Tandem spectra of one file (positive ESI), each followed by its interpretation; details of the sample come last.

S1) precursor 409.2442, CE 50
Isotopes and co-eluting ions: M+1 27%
strong (>30%): 84.0806 [C5H10N+] 129.1022 [C6H13N2O+] 136.0756 [C8H10NO+]
medium (5-30%): 72.0809 [C4H10N+] 91.0540 [C7H7+] 119.0492 [C8H7O+] 147.1130 [C6H15N2O2+] 246.1814 [C11H24N3O3+ loss of C9H9NO2]
Call: Tentatively Lys-Val-Tyr, CC(C)C(NC(=O)C(N)CCCCN)C(=O)NC(Cc1ccc(O)cc1)C(=O)O or a related isomer (C20H32N4O5, [M+H]+). (p = 0.67). RT = 660 s.
Chance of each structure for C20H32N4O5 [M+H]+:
  Lys-Val-Tyr, CC(C)C(NC(=O)C(N)CCCCN)C(=O)NC(Cc1ccc(O)cc1)C(=O)O 0.67
  something else 0.33

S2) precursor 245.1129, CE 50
strong (>30%): 70.0650 [C4H8N+ loss of C6H9NO5] 86.0963 [C5H12N+ loss of C5H5NO5]
medium (5-30%): 69.0698 [C5H9+ loss of C5H8N2O5]
weak (<5%): 84.0810 [C5H10N+ loss of C5H7NO5]
Call: Tentative composition C10H17N2O5+. Likely class: Carboxylic acids and derivatives. (p = 0.63) The spectrum may be mixed. RT = 656 s.
Chance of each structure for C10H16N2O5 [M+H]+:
  Prolylglutamic acid, O=C(O)CCC(NC(=O)C1CCCN1)C(=O)O 0.13
  Glu-Pro, NC(CCC(=O)O)C(=O)N1CCCC1C(=O)O 0.03
  something else 0.84

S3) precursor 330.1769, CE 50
strong (>30%): 70.0650 [C4H8N+] 82.0651 [C5H8N+] 96.0806 [C6H10N+]
medium (5-30%): 98.0967 [C6H12N+] 110.0600 [C6H8NO+] 112.0873 [C5H10N3+] 116.0704 [C5H10NO2+] 141.1024 [C7H13N2O+ loss of C6H11N3O4] 175.1190 [C6H15N4O2+ loss of C7H9NO3] 330.1765 [C13H24N5O5+ (precursor)]
Call: Likely formula C13H23N5O5 ([M+H]+, ion C13H24N5O5+). Likely class: Carboxylic acids and derivatives. This scan alone may not settle the call. (p = 0.80). RT = 654 s

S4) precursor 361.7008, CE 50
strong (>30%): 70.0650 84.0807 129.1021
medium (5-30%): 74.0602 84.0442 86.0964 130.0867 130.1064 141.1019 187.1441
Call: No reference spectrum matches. No formula scored well. Low-mass fragments fit 141.1019 C7H13N2O+, 129.1021 C6H13N2O+, 86.0964 C5H12N+, 84.0807 C5H10N+, 84.0442 C4H6NO+, 74.0602 C3H8NO+, 70.0650 C4H8N+. Commonly read as 86.0964 (leucine or isoleucine immonium), 84.0807 (lysine or pipecolate immonium), 70.0650 (proline immonium), though other structures fit. The spectrum may be mixed. RT = 658 s

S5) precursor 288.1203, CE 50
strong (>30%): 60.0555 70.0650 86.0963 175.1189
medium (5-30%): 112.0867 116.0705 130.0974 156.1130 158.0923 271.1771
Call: Likely formula C11H18N4O3S ([M+H]+, ion C11H19N4O3S+). Likely class: Carboxylic acids and derivatives. The selected precursor is its M+1 isotope peak. (p = 0.86) The spectrum may be mixed. RT = 659 s

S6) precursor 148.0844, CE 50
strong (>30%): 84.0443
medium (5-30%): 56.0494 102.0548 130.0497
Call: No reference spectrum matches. No formula scored well. Low-mass fragments fit 102.0548 C4H8NO2+, 56.0494 C3H6N+. The spectrum may be mixed. RT = 660 s

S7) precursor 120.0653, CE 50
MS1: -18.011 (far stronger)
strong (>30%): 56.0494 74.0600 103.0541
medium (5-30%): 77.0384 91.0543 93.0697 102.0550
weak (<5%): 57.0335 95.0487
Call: Composition C4H10NO3+; not identified further. RT = 659 s

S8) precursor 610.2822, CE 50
strong (>30%): 70.0650 [C4H8N+]
medium (5-30%): 86.0600 [C4H8NO+] 127.0865 [C6H11N2O+] 143.0826 155.0824 189.0874 286.1419 [C15H18N4O2+•]
Call: Tentatively NCC(=O)N1CCCC1C(=O)N1CC(O)CC1C(=O)NCC(=O)N1CCCC1C(=O)N1CC(O)CC1C(=O)NCC(=O)O or a related isomer (C26H39N7O10, [M+H]+). Likely class: Carboxylic acids and derivatives. (p = 0.56). RT = 658 s.
Chance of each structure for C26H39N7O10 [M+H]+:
  NCC(=O)N1CCCC1C(=O)N1CC(O)CC1C(=O)NCC(=O)N1CCCC1C(=O)N1CC(O)CC1C(=O)NCC(=O)O 0.56
  something else 0.44

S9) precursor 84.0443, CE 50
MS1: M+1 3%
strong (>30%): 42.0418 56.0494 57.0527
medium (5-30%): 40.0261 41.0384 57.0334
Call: Tentative composition C4H6NO+. May be an in-source fragment. Much of the strong signal is not assigned to this ion. RT = 655 s

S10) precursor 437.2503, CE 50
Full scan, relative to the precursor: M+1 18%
strong (>30%): 70.0650 [C4H8N+]
medium (5-30%): 60.0555 72.0807 [C4H10N+] 112.0869 [C5H10N3+] 136.0756 [C8H10NO+] 175.1194 [C6H15N4O2+] 211.1549 [C10H19N4O+] 257.1599 [C11H21N4O3+ loss of C9H12N2O2] 274.1881 437.2508 [C20H33N6O5+ (precursor)]
Call: Tentatively Arg-Val-Tyr, CC(C)C(NC(=O)C(N)CCCN=C(N)N)C(=O)NC(Cc1ccc(O)cc1)C(=O)O or a related isomer (C20H32N6O5, [M+H]+). Likely class: Polypeptides. (p = 0.63). RT = 656 s.
Chance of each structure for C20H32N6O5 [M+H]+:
  Arg-Val-Tyr, CC(C)C(NC(=O)C(N)CCCN=C(N)N)C(=O)NC(Cc1ccc(O)cc1)C(=O)O 0.63
  something else 0.37

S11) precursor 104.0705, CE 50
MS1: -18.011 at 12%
strong (>30%): 56.0494 [C3H6N+ loss of CH4O2] 61.0106
medium (5-30%): 57.0335 [C3H5O+ loss of CH5NO] 58.0651 [C3H8N+ loss of CH2O2] 74.0600 [C3H8NO+ loss of CH2O] 104.0704 [C4H10NO2+ (precursor)]
weak (<5%): 86.0489 87.0438 [C4H7O2+ loss of NH3]
Call: Likely formula C4H9NO2 ([M+H]+, ion C4H10NO2+). (p = 0.86). RT = 660 s.
Chance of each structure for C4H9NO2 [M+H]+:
  (3-aminooxetan-3-yl)methanol, NC1(CO)COC1 0.11
  something else 0.89

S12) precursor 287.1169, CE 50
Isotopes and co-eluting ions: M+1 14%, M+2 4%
strong (>30%): 110.0712 [C5H8N3+ loss of C6H11NO3S] 156.0767 [C6H10N3O2+ loss of C5H9NOS]
medium (5-30%): 56.0494 [C3H6N+] 61.0106 [C2H5S+] 70.0650 [C4H8N+] 83.0603 [C4H7N2+] 86.0962 [C5H12N+] 95.0602 [C5H7N2+ loss of C6H12N2O3S] 104.0528 [C4H10NS+ loss of C7H9N3O3]
weak (<5%): 175.1190 [C6H15N4O2+ loss of C5H4OS]
Call: Likely methionylhistidine, CSCCC(N)C(=O)NC(Cc1cnc[nH]1)C(=O)O or a close isomer (C11H18N4O3S, [M+H]+). Likely class: Carboxylic acids and derivatives. (p = 0.76). RT = 657 s.
Chance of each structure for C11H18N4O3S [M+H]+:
  methionylhistidine, CSCCC(N)C(=O)NC(Cc1cnc[nH]1)C(=O)O 0.76
  something else 0.24

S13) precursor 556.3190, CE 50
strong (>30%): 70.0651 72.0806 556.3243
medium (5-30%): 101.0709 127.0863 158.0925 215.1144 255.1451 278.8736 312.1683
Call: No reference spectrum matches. No formula scored well. Low-mass fragments fit 158.0925 C6H12N3O2+, 127.0863 C6H11N2O+, 101.0709 C4H9N2O+, 72.0806 C4H10N+, 70.0651 C4H8N+. Commonly read as 70.0651 (proline immonium), though other structures fit. RT = 659 s

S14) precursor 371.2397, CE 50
strong (>30%): 70.0649 [C4H8N+]
medium (5-30%): 60.0558 72.0808 [C4H10N+] 86.0966 [C5H12N+] 110.0710 [C5H8N3+] 156.0767 [C6H10N3O2+] 157.0807 169.1341 [C9H17N2O+] 175.1190 [C6H15N4O2+ loss of C10H16N2O2] 371.2410 [C16H31N6O4+ (precursor)]
Call: Tentatively prolylvalylarginine, CC(C)C(NC(=O)C1CCCN1)C(=O)NC(CCCN=C(N)N)C(=O)O or a related isomer (C16H30N6O4, [M+H]+). Likely class: Polypeptides. (p = 0.61). RT = 661 s.
Chance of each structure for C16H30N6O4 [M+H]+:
  prolylvalylarginine, CC(C)C(NC(=O)C1CCCN1)C(=O)NC(CCCN=C(N)N)C(=O)O 0.61
  something else 0.39

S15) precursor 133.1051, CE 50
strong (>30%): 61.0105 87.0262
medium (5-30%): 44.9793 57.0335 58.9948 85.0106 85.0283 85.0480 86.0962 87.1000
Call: Composition C6H14NO2+; not identified further. The selected precursor is its M+1 isotope peak. The spectrum may be mixed. RT = 655 s

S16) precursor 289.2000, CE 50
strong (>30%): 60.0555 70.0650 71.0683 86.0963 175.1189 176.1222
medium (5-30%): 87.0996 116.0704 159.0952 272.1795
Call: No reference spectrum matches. No formula scored well. Low-mass fragments fit 86.0963 C5H12N+, 70.0650 C4H8N+. Commonly read as 86.0963 (leucine or isoleucine immonium), 70.0650 (proline immonium), though other structures fit. The spectrum may be mixed. RT = 654 s

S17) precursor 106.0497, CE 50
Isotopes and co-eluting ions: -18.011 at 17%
strong (>30%): 60.0443 [C2H6NO+ loss of CH2O2]
medium (5-30%): 42.0337 [C2H4N+ loss of CH2O2 + H2O] 59.0594 88.0390 [C3H6NO2+ loss of H2O] 88.0578 94.8897
Call: [M+H]+ of C3H7NO3, probably SERINE, NC(CO)C(=O)O. Likely class: Carboxylic acids and derivatives. (p = 0.70). RT = 656 s.
Chance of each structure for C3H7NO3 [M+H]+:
  SERINE, NC(CO)C(=O)O 0.70
  something else 0.30

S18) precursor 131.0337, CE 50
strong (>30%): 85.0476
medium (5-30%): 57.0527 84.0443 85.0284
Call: Likely formula C5H6O4 ([M+H]+, ion C5H7O4+). Much of the strong signal is not assigned to this ion. The spectrum may be mixed. RT = 660 s

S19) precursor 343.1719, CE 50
strong (>30%): 70.0650 [C4H8N+] 84.0807 [C5H10N+] 129.1020 [C6H13N2O+]
medium (5-30%): 72.0808 [C4H10N+] 116.0708 [C5H10NO2+] 125.0709 [C6H9N2O+] 127.0864 [C6H11N2O+] 153.0657 [C7H9N2O2+ loss of C6H14N4O3] 169.1333 [C9H17N2O+ loss of C4H6N4O4] 195.0759 [C9H11N2O3+ loss of C4H12N4O2]
Call: Composition C13H23N6O5+; not identified further. This scan alone may not settle the call. (p = 0.91) The spectrum may be mixed. RT = 659 s

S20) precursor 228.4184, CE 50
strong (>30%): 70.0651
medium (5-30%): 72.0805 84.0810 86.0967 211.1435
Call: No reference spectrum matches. No formula scored well. RT = 658 s

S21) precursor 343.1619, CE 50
strong (>30%): 70.0650 [C4H8N+] 84.0805 [C5H10N+] 125.0708 [C6H9N2O+] 129.1025 [C6H13N2O+] 153.0657 [C7H9N2O2+ loss of C7H14N2O4] 195.0756 [C9H11N2O3+ loss of C5H12N2O3]
medium (5-30%): 127.0867 [C6H11N2O+] 155.0814 [C7H11N2O2+ loss of C7H12N2O4] 272.1371 284.1256
Call: Likely formula C14H22N4O6 ([M+H]+, ion C14H23N4O6+). This scan alone may not settle the call. (p = 0.76) The spectrum may be mixed. RT = 658 s.
Chance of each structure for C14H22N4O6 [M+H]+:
  NCC(=O)N1CCCC1C(=O)NCC(=O)N1CC(O)CC1C(=O)O 0.07
  NCC(=O)N1CCCC1C(=O)N1CC(O)CC1C(=O)NCC(=O)O (in silico) 0.05
  something else 0.88

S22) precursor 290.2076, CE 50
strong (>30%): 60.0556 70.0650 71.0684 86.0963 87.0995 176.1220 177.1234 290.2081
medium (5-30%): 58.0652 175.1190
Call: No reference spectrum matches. Tentative formulas, best first: C13H28N3O4+ (score 0.73, explains 53%). Top candidate: [M+H]+ of C13H27N3O4. If C13H28N3O4+: fragments: 177.1234 C7H17N2O3+, 86.0963 C5H12N+, 70.0650 C4H8N+, 58.0652 C3H8N+. RT = 657 s

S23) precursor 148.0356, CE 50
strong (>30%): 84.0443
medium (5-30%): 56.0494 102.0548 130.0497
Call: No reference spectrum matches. No formula scored well. Low-mass fragments fit 84.0443 C4H6NO+, 56.0494 C3H6N+. Commonly read as 84.0443 (glutamate or glutamine fragment), though other structures fit. The spectrum may be mixed. RT = 661 s

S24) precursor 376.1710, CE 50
strong (>30%): 70.0288 [C3H4NO+] 84.0443 [C4H6NO+] 84.0807 [C5H10N+] 86.0963 [C5H12N+] 129.1020 [C6H13N2O+]
medium (5-30%): 102.0550 [C4H8NO2+] 130.0498 [C5H8NO3+] 130.1058 148.0601 [C5H10NO4+] 263.0881 [C9H15N2O7+ loss of C6H11NO]
Call: Likely formula C15H25N3O8 ([M+H]+, ion C15H26N3O8+). (p = 0.99). RT = 660 s.
Chance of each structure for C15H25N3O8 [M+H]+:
  Leu-Asp-Glu, CC(C)CC(N)C(=O)NC(CC(=O)O)C(=O)NC(CCC(=O)O)C(=O)O 0.13
  Ile-Asp-Glu, CCC(C)C(N)C(=O)NC(CC(=O)O)C(=O)NC(CCC(=O)O)C(=O)O 0.08
  something else 0.79

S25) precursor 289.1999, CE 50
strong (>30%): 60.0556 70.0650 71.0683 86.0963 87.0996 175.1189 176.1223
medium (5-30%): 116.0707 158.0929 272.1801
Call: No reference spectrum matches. No formula scored well. Low-mass fragments fit 86.0963 C5H12N+, 70.0650 C4H8N+. Commonly read as 86.0963 (leucine or isoleucine immonium), 70.0650 (proline immonium), though other structures fit. The spectrum may be mixed. RT = 659 s

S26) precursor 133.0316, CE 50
strong (>30%): 61.0106 [C2H5S+ loss of C3H4O2] 87.0261 [C4H7S+ loss of CH2O2] 87.0996 133.0321 [C5H9O2S+ (precursor)]
medium (5-30%): 44.9793 [CHS+ loss of C4H8O2] 53.0388 [C4H5+ loss of CH4O2S] 57.0336 [C3H5O+ loss of C2H4OS] 58.9949 [C2H3S+ loss of C3H6O2] 85.0284 [C4H5O2+ loss of CH4S] 85.0476
Call: Likely formula C5H8O2S ([M+H]+, ion C5H9O2S+). (p = 0.73) The spectrum may be mixed. RT = 658 s.
Chance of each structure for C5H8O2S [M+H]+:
  3-methylsulfanyloxolan-2-one, CSC1CCOC1=O 0.19
  something else 0.81

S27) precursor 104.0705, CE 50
strong (>30%): 56.0494 [C3H6N+ loss of CH4O2] 61.0105
medium (5-30%): 57.0335 [C3H5O+ loss of CH5NO] 58.0650 [C3H8N+ loss of CH2O2] 74.0602 [C3H8NO+ loss of CH2O] 84.0443 86.0487 104.0706 [C4H10NO2+ (precursor)]
Call: Likely formula C4H9NO2 ([M+H]+, ion C4H10NO2+). (p = 0.86). RT = 655 s.
Chance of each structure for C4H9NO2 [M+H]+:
  (3-aminooxetan-3-yl)methanol, NC1(CO)COC1 0.11
  something else 0.89

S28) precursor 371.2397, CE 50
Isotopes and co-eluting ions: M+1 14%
strong (>30%): 70.0650 [C4H8N+]
medium (5-30%): 60.0556 72.0806 [C4H10N+] 116.0702 [C5H10NO2+] 169.1332 [C9H17N2O+] 175.1188 [C6H15N4O2+ loss of C10H16N2O2] 371.2391 [C16H31N6O4+ (precursor)]
weak (<5%): 158.0922 [C6H12N3O2+]
Call: Tentatively prolylvalylarginine, CC(C)C(NC(=O)C1CCCN1)C(=O)NC(CCCN=C(N)N)C(=O)O or a related isomer (C16H30N6O4, [M+H]+). Likely class: Polypeptides. (p = 0.66). RT = 656 s.
Chance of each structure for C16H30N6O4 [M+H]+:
  prolylvalylarginine, CC(C)C(NC(=O)C1CCCN1)C(=O)NC(CCCN=C(N)N)C(=O)O 0.66
  something else 0.34

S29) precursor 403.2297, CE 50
strong (>30%): 70.0650 [C4H8N+] 290.1458 [C10H20N5O5+ loss of C6H11NO]
medium (5-30%): 175.1186 [C6H15N4O2+] 271.1760 [C12H23N4O3+ loss of C4H8N2O3] 368.1602
Call: Tentative composition C16H31N6O6+. (p = 0.51). RT = 655 s.
Chance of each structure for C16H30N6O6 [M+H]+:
  CCC(C)C(N)C(=O)OC(=O)CC(N)C(=O)OC(=O)C(N)CCCN=C(N)N 0.10
  something else 0.90

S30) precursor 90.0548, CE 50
strong (>30%): 44.0494 [C2H6N+ loss of CH2O2]
weak (<5%): 90.0551 [C3H8NO2+ (precursor)]
Call: Likely formula C3H7NO2 ([M+H]+, ion C3H8NO2+). (p = 0.83). RT = 661 s.
Chance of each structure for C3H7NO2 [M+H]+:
  Sarcosine, CNCC(=O)O 0.37
  something else 0.63

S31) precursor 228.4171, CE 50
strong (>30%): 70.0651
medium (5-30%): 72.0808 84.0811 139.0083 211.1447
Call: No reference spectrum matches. No formula scored well. RT = 657 s

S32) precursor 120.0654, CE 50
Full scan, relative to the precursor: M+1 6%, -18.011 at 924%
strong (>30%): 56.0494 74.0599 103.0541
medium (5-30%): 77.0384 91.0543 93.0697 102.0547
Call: Composition C4H10NO3+; not identified further. RT = 654 s

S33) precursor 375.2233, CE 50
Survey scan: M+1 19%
strong (>30%): 84.0807 [C5H10N+] 129.1021 [C6H13N2O+]
medium (5-30%): 86.0965 [C5H12N+] 130.0864 [C6H12NO2+] 147.1130 [C6H15N2O2+] 198.1246 201.1245 226.1191 [C10H16N3O3+ loss of C6H15NO3]
weak (<5%): 173.1283 [C8H17N2O2+] 260.1961 [C12H26N3O3+ loss of C4H5NO3]
Call: Likely formula C16H30N4O6 ([M+H]+, ion C16H31N4O6+). (p = 0.96). RT = 659 s.
Chance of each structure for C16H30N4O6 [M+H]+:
  isoleucylaspartyllysine, CCC(C)C(N)C(=O)NC(CC(=O)O)C(=O)NC(CCCCN)C(=O)O 0.24
  leucylaspartyllysine, CC(C)CC(N)C(=O)NC(CC(=O)O)C(=O)NC(CCCCN)C(=O)O 0.07
  something else 0.69

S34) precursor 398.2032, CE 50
strong (>30%): 110.0711 [C5H8N3+]
medium (5-30%): 70.0652 [C4H8N+] 83.0605 [C4H7N2+] 93.0448 [C5H5N2+] 115.9005 178.1341 [C10H16N3+] 223.1551 [C11H19N4O+ loss of C6H9NO5]
Call: Tentatively CCC(C)C(NC(=O)C(N)Cc1cnc[nH]1)C(=O)NC(CCC(=O)O)C(=O)O or a related isomer (C17H27N5O6, [M+H]+). Likely class: Polypeptides. (p = 0.52). RT = 655 s.
Chance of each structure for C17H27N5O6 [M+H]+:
  CCC(C)C(NC(=O)C(N)Cc1cnc[nH]1)C(=O)NC(CCC(=O)O)C(=O)O 0.40
  CC(C)CC(NC(=O)C(N)Cc1cnc[nH]1)C(=O)NC(CCC(=O)O)C(=O)O 0.08
  something else 0.52

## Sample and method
Instrument: Thermo Orbitrap Exploris 240
Run type: pooled QC
Sample metadata: material: Bacterial cells
Study: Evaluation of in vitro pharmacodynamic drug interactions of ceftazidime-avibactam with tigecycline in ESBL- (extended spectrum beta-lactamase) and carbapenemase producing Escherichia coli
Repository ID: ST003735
